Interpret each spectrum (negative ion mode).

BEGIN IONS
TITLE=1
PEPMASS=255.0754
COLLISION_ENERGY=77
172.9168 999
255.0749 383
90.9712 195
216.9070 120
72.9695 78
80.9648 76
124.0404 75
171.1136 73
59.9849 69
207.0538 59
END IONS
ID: By mass alone: 171.1136 C8H15N2O2-, 124.0404 C6H6NO2-. The spectrum may be mixed. RT = 1005 s

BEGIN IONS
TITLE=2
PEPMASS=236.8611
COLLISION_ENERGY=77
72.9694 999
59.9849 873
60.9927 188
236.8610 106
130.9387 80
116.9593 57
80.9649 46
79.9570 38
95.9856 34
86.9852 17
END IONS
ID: Reads as inorganic or metal-containing ion. Estimated probability 0.80. RT = 1008 s

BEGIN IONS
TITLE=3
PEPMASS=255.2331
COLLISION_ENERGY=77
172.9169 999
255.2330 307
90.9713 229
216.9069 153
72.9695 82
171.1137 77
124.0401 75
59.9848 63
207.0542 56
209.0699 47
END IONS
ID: Not annotated. The spectrum may be mixed. RT = 1005 s

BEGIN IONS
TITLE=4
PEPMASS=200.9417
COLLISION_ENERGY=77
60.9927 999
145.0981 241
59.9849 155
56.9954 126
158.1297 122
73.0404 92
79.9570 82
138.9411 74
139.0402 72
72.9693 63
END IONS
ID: Unassigned. The spectrum may be mixed. RT = 1004 s

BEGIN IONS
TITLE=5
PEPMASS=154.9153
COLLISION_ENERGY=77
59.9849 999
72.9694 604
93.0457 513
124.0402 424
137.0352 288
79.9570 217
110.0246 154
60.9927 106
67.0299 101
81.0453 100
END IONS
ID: No annotation. RT = 1008 s

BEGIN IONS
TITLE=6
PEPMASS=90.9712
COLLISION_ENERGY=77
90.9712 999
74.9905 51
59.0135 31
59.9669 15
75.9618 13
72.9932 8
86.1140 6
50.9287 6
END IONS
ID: Not annotated. RT = 1008 s

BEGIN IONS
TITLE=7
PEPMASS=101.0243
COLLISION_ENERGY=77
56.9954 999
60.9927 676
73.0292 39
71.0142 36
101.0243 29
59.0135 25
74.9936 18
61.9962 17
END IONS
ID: Ion formula C4H5O3-; adduct and structure open. Some main peaks are unassigned, so the spectrum may be mixed. The spectrum may be mixed. RT = 1004 s

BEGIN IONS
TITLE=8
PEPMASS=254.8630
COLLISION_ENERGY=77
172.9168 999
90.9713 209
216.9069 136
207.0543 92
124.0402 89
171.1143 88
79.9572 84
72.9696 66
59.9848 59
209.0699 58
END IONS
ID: Reads as inorganic or metal-containing ion. Estimated probability 0.80. The spectrum may be mixed. RT = 1009 s

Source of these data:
Organism listed for the study: Mus musculus
Instrument: Thermo Q Exactive Orbitrap
This injection: chromatography: HILIC; Merck SeQuant ZIC-pHILIC (150 x 2.1mm,5um); material: Feces
Title: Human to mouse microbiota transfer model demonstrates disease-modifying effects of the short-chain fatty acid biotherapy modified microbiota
